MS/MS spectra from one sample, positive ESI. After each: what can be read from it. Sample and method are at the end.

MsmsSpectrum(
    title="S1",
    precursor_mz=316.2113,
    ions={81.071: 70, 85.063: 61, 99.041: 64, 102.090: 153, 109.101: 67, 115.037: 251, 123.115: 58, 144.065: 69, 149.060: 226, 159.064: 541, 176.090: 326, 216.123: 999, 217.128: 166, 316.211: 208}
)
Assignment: Composition C16H30NO5+; not identified further. Retention time: 86 s.

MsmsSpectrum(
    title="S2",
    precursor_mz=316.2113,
    ions={81.071: 50, 85.065: (56, "C5H9O+"), 99.042: 89, 102.089: 106, 105.033: (49, "C7H5O+"), 115.038: (258, "C5H7O3+"), 123.116: (84, "C9H15+"), 126.055: 73, 149.062: 49, 159.064: (432, "C7H11O4+"), 176.090: (199, "C7H14NO4+"), 216.122: (999, "C10H18NO4+"), 217.126: 70, 316.209: (228, "precursor")}
)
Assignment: Tentatively COC(=O)CCC(=O)OCCN1C(C)(C)CC(O)CC1(C)C (C16H29NO5, [M+H]+). Retention time: 89 s.
Chance of each structure for C16H29NO5 [M+H]+: COC(=O)CCC(=O)OCCN1C(C)(C)CC(O)CC1(C)C: 54% | C=C(CC(=O)OC)OOCCN1C(C)(C)CC(O)CC1(C)C: 6% | COC(=O)CCC(=O)OCCN1C(C)(C)CCC(O)C1(C)C: 3% | something else: 37%

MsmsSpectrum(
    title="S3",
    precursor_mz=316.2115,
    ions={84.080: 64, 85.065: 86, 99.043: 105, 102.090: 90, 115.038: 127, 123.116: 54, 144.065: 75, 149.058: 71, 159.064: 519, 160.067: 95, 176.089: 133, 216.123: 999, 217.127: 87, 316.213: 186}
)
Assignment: Composition C16H30NO5+; not identified further. Retention time: 91 s.

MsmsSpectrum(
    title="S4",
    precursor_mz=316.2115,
    ions={84.080: (111, "C5H10N+"), 93.071: 67, 99.045: 135, 102.089: 114, 105.032: (55, "C7H5O+"), 115.037: 177, 123.077: 54, 149.058: (368, "C9H9O2+"), 150.060: 75, 159.064: (603, "C7H11O4+"), 176.092: 233, 216.122: (999, "C10H18NO4+"), 217.126: 64, 316.212: (181, "precursor")}
)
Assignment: Tentatively COC(=O)CCC(=O)OCCN1C(C)(C)CC(O)CC1(C)C (C16H29NO5, [M+H]+). Likely class: Fatty Acyls. This scan alone may not settle the call. Retention time: 93 s.
Chance of each structure for C16H29NO5 [M+H]+: COC(=O)CCC(=O)OCCN1C(C)(C)CC(O)CC1(C)C: 67% | C=C(CC(=O)OC)OOCCN1C(C)(C)CC(O)CC1(C)C: 3% | something else: 30%

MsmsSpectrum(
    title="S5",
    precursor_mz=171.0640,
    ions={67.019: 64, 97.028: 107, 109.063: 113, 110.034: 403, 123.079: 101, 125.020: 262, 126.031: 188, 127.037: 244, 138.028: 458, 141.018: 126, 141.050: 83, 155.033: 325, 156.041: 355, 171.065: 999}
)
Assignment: Tentative composition C8H11O4+. This ion alone may not settle the call. Retention time: 99 s.

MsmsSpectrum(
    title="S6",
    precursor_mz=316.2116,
    ions={81.068: 120, 84.076: 86, 95.048: (45, "C6H7O+"), 102.090: (999, "C5H12NO+"), 105.029: 44, 115.038: (104, "C5H7O3+"), 123.116: (286, "C9H15+"), 128.104: 40, 135.080: (43, "C9H11O+"), 149.057: 170, 150.059: 40, 157.971: 47, 212.000: 40, 316.211: (138, "precursor")}
)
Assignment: Ion C16H30NO5+, likely [M+H]+ of C16H29NO5; structure open. Likely class: Fatty Acyls. Retention time: 131 s.
Chance of each structure for C16H29NO5 [M+H]+: COC(=O)CCC(=O)OCCN1C(C)(C)CC(O)CC1(C)C: 21% | COC(=O)CCC(=O)OC1CC(C)(C)N(CCO)C(C)(C)C1 (in silico): 6% | something else: 73%

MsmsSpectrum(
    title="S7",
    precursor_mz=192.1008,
    ions={105.070: 41, 106.066: 79, 107.071: (153, "C7H9N+•"), 108.080: (192, "C7H10N+"), 120.075: 34, 134.058: 377, 135.091: 38, 149.082: (197, "C9H11NO+•"), 150.090: (544, "C9H12NO+"), 151.094: 91, 173.071: 101, 181.071: 38, 192.101: (999, "precursor")}
)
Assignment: Composition C11H14NO2+; not identified further. This scan alone may not settle the call. Retention time: 144 s.

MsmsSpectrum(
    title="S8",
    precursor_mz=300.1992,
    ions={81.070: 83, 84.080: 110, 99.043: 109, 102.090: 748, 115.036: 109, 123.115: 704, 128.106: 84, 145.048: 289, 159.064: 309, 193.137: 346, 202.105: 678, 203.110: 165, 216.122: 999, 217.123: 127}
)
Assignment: Probably not a sample metabolite as such: magnesium adduct ion, MgC12H31NO4Na+. Retention time: 157 s.

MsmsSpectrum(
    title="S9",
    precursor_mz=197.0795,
    ions={79.053: (85, "C6H7+"), 81.069: (116, "C6H9+"), 91.053: (112, "C7H7+"), 95.011: (829, "C5H3O2+"), 105.069: (169, "C8H9+"), 109.027: (62, "C6H5O2+"), 109.063: (171, "C7H9O+"), 119.048: (243, "C8H7O+"), 133.065: 74, 137.022: (667, "C7H5O3+"), 137.058: (999, "C8H9O2+"), 138.064: 80, 161.058: (153, "C10H9O2+"), 179.070: 227}
)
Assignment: Ion C10H13O4+, likely [M+H]+ of C10H12O4; structure open. This scan alone may not settle the call. Retention time: 161 s.

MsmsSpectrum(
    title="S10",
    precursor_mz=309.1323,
    ions={81.070: (211, "C6H9+"), 95.085: (183, "C7H11+"), 123.042: 236, 149.056: 150, 151.038: (120, "C8H7O3+"), 161.058: (261, "C10H9O2+"), 167.033: (999, "C8H7O4+"), 168.036: 103, 177.053: (414, "C10H9O3+"), 189.053: (262, "C11H9O3+"), 193.048: (242, "C10H9O4+"), 203.069: (114, "C12H11O3+"), 205.049: 362, 206.053: 117}
)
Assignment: [M+H]+ of C16H20O6; probably 11-Hydroxycurvularin, CC1CCCC(O)CC(=O)c2c(O)cc(O)cc2CC(=O)O1 or a near isomer. Retention time: 172 s.
Chance of each structure for C16H20O6 [M+H]+: 11-Hydroxycurvularin, CC1CCCC(O)CC(=O)c2c(O)cc(O)cc2CC(=O)O1: 15% | something else: 85%

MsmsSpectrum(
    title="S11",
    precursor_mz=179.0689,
    ions={77.038: (42, "C6H5+"), 81.031: 43, 91.054: (98, "C7H7+"), 95.011: (44, "C5H3O2+"), 95.049: (111, "C6H7O+"), 95.084: (40, "C7H11+"), 105.043: 63, 109.027: (999, "C6H5O2+"), 110.031: 111, 123.042: 58, 123.080: 38, 137.022: (141, "C7H5O3+"), 151.038: (68, "C8H7O3+"), 179.069: (458, "precursor")}
)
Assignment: Composition C10H11O3+; not identified further. Retention time: 188 s.
Chance of each structure: Maltyl isobutyrate, Cc1occc(=O)c1OC(=O)C(C)C as [M+H-H2O]+: 21% | CCCOc1ccc(C=O)c2c1O2 as [M+H]+: 5% | something else: 74%

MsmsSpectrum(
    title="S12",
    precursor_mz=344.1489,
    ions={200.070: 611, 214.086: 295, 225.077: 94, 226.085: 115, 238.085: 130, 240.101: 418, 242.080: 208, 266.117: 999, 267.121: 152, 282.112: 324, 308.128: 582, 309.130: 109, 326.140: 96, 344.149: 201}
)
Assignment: Ion C19H22NO5+, likely [M+H]+ of C19H21NO5; structure open. Retention time: 189 s.

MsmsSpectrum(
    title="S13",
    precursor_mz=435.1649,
    ions={151.038: (100, "C8H7O3+"), 167.033: (175, "C8H7O4+"), 179.033: (95, "C9H7O4+"), 256.036: (134, "C14H8O5+•"), 257.041: (121, "C14H9O5+"), 270.052: 119, 297.111: (305, "C18H17O4+"), 325.106: (999, "C19H17O5+"), 326.110: 218, 343.118: 90, 381.131: (73, "C22H21O6+"), 399.144: 756, 400.146: 156, 417.153: (223, "C22H25O8+")}
)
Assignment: Tentative composition C22H27O9+. Retention time: 190 s.

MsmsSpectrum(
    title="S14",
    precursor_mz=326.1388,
    ions={139.039: (208, "C7H7O3+"), 200.069: (478, "C12H10NO2+"), 212.068: (232, "C13H10NO2+"), 214.085: (609, "C13H12NO2+"), 225.077: (222, "C14H11NO2+•"), 226.085: (921, "C14H12NO2+"), 228.101: (544, "C14H14NO2+"), 238.086: 286, 240.100: (261, "C15H14NO2+"), 242.080: (999, "C14H12NO3+"), 254.081: 510, 256.094: (266, "C15H14NO3+"), 266.117: (926, "C17H16NO2+"), 308.128: 276}
)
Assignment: Ion C19H20NO4+, likely [M+H]+ of C19H19NO4; structure open. Retention time: 195 s.
Chance of each structure for C19H19NO4 [M+H]+: Citridone D, CC1OC2OC1(C)C1Oc3ncc(-c4ccccc4)c(O)c3C21C: 40% | something else: 60%

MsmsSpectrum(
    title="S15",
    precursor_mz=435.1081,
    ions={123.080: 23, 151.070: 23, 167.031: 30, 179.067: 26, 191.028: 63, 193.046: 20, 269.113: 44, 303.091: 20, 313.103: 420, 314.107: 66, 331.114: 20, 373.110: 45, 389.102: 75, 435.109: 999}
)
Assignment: By mass alone: 123.080 C8H11O+. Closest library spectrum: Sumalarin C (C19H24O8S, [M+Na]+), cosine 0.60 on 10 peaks; too weak to name it. Retention time: 198 s.

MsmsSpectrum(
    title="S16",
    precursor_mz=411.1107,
    ions={123.043: 999, 124.047: 85, 151.058: (96, "C5H11O5+"), 167.033: (233, "C8H7O4+"), 169.050: 281, 171.082: (87, "C9H15OS+"), 199.076: 159, 211.113: (93, "C12H19OS+"), 213.129: 194, 229.122: 177, 233.044: (120, "C12H9O5+"), 243.064: (136, "C14H11O4+"), 257.117: 409, 285.109: (207, "C17H17O4+")}
)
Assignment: Ion C19H23O8S+, likely [M+H]+ of C19H22O8S; structure open. This scan alone may not settle the call. Retention time: 208 s.
Chance of each structure for C19H22O8S [M+H]+: Cyclothiocurvularin A, CC1CCCC2SCC(O)(C(=O)O)C2C(=O)c2c(O)cc(O)cc2CC(=O)O1: 25% | something else: 75%

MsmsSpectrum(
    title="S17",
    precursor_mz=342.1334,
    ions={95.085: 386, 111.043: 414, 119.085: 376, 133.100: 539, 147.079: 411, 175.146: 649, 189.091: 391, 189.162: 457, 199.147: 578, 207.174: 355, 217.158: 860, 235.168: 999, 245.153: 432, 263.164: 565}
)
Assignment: By mass alone: 133.100 C10H13+, 119.085 C9H11+, 95.085 C7H11+. Retention time: 213 s.

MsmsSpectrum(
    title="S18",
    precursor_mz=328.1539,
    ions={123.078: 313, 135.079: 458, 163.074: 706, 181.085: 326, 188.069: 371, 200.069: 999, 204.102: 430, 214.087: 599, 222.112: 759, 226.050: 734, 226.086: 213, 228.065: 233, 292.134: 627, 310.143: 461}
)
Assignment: Ion C19H22NO4+, likely [M+H]+ of C19H21NO4; structure open. Retention time: 216 s.

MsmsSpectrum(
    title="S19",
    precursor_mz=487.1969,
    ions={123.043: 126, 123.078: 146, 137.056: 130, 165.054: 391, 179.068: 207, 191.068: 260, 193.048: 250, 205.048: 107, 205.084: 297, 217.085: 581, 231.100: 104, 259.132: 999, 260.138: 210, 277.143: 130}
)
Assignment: Candidate ion formulas, none certain: C27H27N4O5+ (score 0.09, explains 96%). Retention time: 234 s.

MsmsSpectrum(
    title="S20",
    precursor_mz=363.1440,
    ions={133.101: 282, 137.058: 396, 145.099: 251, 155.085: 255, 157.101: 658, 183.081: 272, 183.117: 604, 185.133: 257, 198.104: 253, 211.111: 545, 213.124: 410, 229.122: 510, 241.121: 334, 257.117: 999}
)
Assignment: Composition C19H23O7+; not identified further. This scan alone may not settle the call. Retention time: 236 s.

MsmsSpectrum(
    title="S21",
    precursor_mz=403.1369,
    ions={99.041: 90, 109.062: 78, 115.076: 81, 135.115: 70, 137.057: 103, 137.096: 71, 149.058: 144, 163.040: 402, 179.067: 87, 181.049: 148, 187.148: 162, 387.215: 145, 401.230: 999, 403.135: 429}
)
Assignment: Tentative composition C19H24NaO8+. This scan alone may not settle the call. Retention time: 236 s.

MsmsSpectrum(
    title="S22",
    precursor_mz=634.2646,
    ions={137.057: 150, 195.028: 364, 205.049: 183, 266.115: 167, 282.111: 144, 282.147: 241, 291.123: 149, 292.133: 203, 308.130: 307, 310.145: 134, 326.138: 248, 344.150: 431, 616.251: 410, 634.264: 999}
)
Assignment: Precursor loses H2O to 616.251. Candidate ion formulas, none certain: C30H45NNaO10S+ (score 0.17, explains 100%). Retention time: 237 s.

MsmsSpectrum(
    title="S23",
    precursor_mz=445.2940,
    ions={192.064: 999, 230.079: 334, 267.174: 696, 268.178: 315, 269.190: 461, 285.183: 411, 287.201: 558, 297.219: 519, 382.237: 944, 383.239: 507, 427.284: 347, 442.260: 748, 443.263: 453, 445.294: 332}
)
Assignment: Composition C27H41O5+; not identified further. Retention time: 245 s.

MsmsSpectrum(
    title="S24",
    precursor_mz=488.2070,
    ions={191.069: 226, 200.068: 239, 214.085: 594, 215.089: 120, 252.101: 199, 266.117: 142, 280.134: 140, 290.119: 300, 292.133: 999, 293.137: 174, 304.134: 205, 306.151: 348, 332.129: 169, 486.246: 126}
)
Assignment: No annotation. Retention time: 249 s.

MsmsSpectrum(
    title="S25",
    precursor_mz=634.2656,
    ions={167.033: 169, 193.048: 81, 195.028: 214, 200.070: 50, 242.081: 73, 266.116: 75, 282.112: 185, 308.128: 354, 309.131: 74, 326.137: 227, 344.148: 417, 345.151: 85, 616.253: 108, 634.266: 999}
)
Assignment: Precursor loses H2O to 616.253. Candidate ion formulas, none certain: C23H44N3O17+ (score 0.13, explains 94%). Retention time: 250 s.

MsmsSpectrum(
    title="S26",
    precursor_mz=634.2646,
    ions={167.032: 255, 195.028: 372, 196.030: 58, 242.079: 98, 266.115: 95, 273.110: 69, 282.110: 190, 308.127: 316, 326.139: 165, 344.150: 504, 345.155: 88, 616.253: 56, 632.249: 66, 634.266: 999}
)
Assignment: Precursor loses H2O to 616.253. Candidate ion formulas, none certain: C30H45NNaO10S+ (score 0.10, explains 93%). Retention time: 254 s.

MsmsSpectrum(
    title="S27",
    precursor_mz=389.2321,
    ions={135.043: 37, 135.116: 24, 153.053: 24, 163.038: (999, "C9H7O3+"), 164.041: 99, 165.053: 30, 181.049: (406, "C9H9O4+"), 182.053: 38, 189.163: (44, "C14H21+"), 191.069: (42, "C11H11O3+"), 191.178: (81, "C14H23+"), 353.211: 87, 371.222: 194, 372.224: 47}
)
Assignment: Tentatively Mer-NF5003E, CC1CCC2C(C)(C)C(O)CCC2(C)C12Cc1c(O)cc(CO)c(C=O)c1O2 or a related isomer (C23H32O5, [M+H]+). Retention time: 263 s.
Chance of each structure for C23H32O5 [M+H]+: Mer-NF5003E, CC1CCC2C(C)(C)C(O)CCC2(C)C12Cc1c(O)cc(CO)c(C=O)c1O2: 36% | Myrothecisin D, CC1CCC2C(=CCC(O)C2(C)C)C1(C)Cc1c(O)cc(CO)c(C=O)c1O: 19% | CC1CCC2C(C)(C)C(O)CCC2(C)C12Cc1c(cc(CO)c(C=O)c1O)O2: 13% | something else: 32%

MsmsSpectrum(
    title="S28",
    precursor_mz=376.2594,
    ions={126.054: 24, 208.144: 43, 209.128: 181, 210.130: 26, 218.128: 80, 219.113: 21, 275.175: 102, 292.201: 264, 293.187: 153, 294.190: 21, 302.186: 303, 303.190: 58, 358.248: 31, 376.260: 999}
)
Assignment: Precursor loses H2O to 358.248. By mass alone: 126.054 C6H8NO2+. Candidate ion formulas, none certain: C19H39NO4P+ (score 0.30, explains 75%). Retention time: 266 s.

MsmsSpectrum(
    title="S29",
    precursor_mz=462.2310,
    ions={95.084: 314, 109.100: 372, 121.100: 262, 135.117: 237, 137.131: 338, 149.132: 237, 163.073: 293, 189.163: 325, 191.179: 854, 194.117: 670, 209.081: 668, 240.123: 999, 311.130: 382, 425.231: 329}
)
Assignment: By mass alone: 149.132 C11H17+, 137.131 C10H17+, 121.100 C9H13+, 109.100 C8H13+, 95.084 C7H11+. Retention time: 276 s.

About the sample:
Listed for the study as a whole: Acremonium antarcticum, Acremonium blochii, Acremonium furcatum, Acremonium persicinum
Instrument: impact HD
Preparation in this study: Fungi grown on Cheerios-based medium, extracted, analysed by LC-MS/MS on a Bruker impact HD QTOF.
Method: LC-MS/MS, Bruker impact HD
Medium: Cheerios-based medium
Study: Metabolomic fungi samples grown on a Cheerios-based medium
Tags: Metabolomic, fungi, Microbes, Cheerios
